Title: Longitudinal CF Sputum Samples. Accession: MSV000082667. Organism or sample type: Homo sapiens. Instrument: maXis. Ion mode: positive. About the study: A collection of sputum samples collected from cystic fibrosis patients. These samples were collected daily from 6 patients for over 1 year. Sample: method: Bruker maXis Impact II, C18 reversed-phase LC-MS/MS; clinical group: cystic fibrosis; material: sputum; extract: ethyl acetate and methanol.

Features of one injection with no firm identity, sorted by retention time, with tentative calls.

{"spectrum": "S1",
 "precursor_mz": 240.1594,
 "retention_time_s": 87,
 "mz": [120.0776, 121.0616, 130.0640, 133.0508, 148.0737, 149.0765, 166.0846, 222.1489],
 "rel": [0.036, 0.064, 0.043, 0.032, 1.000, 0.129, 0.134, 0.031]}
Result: Ion formula probably C13H22NO3+. This ion alone may not settle the call. Much of the strong signal is not assigned to this ion.

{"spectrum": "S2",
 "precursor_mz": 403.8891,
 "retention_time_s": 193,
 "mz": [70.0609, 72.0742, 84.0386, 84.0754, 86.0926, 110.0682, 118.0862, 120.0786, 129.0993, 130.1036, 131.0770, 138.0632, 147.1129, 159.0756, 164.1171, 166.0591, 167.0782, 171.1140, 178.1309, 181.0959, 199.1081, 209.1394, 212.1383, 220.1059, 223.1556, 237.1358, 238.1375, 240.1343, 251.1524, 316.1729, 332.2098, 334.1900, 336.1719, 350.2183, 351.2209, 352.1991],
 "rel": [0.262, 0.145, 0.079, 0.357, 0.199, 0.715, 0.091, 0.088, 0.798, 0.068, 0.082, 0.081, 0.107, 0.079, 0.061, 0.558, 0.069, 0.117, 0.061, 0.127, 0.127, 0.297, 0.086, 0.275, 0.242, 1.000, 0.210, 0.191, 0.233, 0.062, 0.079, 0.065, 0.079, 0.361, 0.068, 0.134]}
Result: By mass alone: 147.1129 C6H15N2O2+, 118.0862 C5H12NO2+.

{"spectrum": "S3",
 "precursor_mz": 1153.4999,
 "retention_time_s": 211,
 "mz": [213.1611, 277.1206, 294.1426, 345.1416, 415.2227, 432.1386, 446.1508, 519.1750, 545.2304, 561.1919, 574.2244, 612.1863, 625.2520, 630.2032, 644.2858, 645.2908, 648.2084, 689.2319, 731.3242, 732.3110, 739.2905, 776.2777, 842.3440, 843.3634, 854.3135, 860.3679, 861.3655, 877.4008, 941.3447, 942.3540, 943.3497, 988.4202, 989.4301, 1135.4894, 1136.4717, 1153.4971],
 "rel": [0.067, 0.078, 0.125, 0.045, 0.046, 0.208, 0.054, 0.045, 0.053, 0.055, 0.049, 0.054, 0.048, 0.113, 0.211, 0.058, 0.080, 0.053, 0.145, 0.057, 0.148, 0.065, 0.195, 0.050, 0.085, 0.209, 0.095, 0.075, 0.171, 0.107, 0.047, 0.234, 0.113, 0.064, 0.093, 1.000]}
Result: Mass differences fit NH3 to 1136.4717, H2O to 1135.4894.

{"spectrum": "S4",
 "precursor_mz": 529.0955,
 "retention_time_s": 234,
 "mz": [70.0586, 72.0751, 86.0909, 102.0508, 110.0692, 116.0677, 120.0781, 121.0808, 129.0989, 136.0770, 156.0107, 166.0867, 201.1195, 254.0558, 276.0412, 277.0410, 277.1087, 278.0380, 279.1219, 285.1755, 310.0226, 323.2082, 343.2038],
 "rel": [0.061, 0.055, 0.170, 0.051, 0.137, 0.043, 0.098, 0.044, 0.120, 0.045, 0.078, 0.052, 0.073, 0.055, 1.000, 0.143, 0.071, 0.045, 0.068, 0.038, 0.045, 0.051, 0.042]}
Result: Ion formula probably C20H22N6NaO6S2+.
Annotated peaks: 166.0867: C9H12NO2+; 156.0107: C6H6NO2S+; 120.0781: C6H11NNa+; 110.0692: C3H9N3Na+

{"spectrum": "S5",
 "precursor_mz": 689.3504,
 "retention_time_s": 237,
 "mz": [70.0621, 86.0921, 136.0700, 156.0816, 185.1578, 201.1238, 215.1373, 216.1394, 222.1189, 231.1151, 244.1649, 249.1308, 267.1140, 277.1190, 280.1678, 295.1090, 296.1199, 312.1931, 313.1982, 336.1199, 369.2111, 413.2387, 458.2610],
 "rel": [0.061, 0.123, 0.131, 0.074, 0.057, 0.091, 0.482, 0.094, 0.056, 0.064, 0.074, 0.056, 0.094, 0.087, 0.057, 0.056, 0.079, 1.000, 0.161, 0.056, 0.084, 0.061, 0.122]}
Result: C33H49N6O10+; most likely C33H48N6O10 as [M+H]+. No structure assigned. This scan alone may not settle the call.
Chance of each structure for C33H48N6O10 [M+H]+: CC(C)C(NC(=O)C1CCCN1C(=O)C1CCCN1C(=O)C(NC(=O)C(Cc1ccccc1)NC(=O)C(N)CCC(=O)O)C(C)O)C(=O)O (in silico) 0.17; something else 0.83
Annotated peaks: 458.2610: C20H36N5O7+; 369.2111: C16H33O9+; 336.1199: C15H18N3O6+; 296.1199: C8H18N5O7+; 295.1090: C17H15N2O3+; 267.1140: C16H15N2O2+; 249.1308: C7H17N6O4+; 244.1649: C11H22N3O3+; 222.1189: C6H16N5O4+; 201.1238: C9H17N2O3+; 156.0816: C11H10N+

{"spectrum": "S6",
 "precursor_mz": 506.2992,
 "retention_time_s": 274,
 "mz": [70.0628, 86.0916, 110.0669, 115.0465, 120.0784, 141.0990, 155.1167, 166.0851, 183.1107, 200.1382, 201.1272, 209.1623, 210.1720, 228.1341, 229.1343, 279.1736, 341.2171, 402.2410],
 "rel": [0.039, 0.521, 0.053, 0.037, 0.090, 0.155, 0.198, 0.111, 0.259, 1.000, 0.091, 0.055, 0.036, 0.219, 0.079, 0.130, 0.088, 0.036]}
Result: C25H40N5O6+; most likely C25H39N5O6 as [M+H]+. No structure assigned.

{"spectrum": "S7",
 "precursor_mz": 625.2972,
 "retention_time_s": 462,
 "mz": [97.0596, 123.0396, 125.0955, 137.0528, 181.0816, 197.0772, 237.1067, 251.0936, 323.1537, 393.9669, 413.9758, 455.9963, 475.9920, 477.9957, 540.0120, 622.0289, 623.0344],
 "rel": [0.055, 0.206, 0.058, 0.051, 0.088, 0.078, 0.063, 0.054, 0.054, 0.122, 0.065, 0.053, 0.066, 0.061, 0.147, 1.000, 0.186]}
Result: Ion formula probably C29H42N6NaO8+. The call may need more than this one scan. Much of the strong signal is not assigned to this ion.

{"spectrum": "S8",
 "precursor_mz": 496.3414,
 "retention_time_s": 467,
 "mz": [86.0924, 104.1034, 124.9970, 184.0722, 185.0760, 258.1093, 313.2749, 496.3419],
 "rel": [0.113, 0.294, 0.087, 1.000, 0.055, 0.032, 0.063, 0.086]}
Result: Ion formula probably C24H51NO7P+. Likely class: Glycerophospholipids. This scan alone may not settle the call.
Annotated peaks: 496.3419: C24H51NO7P+ (precursor); 313.2749: C19H37O3+; 184.0722: C9H12O4+•

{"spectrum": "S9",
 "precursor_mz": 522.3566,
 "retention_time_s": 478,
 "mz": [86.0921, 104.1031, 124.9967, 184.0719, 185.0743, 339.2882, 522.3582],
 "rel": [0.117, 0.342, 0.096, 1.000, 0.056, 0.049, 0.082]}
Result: The ion is C26H53NO7P+. This scan alone may not settle the call.

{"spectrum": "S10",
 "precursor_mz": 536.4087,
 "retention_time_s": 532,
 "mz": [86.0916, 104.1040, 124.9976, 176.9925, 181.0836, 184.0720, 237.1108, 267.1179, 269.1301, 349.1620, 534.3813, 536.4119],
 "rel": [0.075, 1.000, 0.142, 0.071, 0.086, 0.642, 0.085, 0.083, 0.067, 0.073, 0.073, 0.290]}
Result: Ion formula probably C28H59NO6P+. The call may need more than this one scan. Much of the strong signal is not assigned to this ion.

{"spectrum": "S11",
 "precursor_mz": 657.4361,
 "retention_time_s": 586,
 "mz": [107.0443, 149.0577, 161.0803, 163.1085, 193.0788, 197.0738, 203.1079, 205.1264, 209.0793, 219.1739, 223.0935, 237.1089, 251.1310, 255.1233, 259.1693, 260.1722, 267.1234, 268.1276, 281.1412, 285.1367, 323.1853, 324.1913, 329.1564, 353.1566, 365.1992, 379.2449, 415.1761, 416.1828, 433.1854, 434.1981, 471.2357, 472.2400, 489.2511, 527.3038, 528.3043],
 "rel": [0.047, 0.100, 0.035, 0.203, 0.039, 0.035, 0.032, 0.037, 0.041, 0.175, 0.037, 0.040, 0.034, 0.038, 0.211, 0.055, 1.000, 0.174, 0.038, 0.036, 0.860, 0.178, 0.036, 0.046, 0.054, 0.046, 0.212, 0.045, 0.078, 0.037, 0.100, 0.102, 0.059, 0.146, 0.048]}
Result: C39H61O8+; most likely C39H60O8 as [M+H]+. No structure assigned. This scan alone may not settle the call.
Chance of each structure for C39H60O8 [M+H]+: CC(C)(C)c1cc(CCC(=O)OCC(CO)(CO)COC(=O)CCc2cc(C(C)(C)C)c(O)c(C(C)(C)C)c2)cc(C(C)(C)C)c1O 0.28; CC(C)(C)c1cc(CCC(=O)OCC(C)(COC(=O)CCc2cc(C(C)(C)C)c(O)c(C(C)(C)C)c2)C(O)O)cc(C(C)(C)C)c1O 0.04; something else 0.68
Annotated peaks: 433.1854: C23H29O8+; 415.1761: C23H27O7+; 323.1853: C18H27O5+; 267.1234: C14H19O5+; 259.1693: C17H23O2+; 219.1739: C15H23O+

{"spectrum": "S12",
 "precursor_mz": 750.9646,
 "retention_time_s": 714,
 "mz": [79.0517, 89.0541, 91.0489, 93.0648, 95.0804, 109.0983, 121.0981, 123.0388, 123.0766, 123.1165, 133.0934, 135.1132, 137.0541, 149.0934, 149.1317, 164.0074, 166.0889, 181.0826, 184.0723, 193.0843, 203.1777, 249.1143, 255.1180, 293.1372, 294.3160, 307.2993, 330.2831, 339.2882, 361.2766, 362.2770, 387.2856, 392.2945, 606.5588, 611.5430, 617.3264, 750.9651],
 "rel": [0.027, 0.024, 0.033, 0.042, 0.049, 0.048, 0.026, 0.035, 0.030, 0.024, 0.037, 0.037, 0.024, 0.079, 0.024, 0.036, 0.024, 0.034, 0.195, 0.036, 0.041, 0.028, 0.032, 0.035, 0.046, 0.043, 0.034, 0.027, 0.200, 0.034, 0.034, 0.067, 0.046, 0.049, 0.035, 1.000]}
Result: By mass alone: 135.1132 C5H15N2O2+, 123.1165 C9H15+.
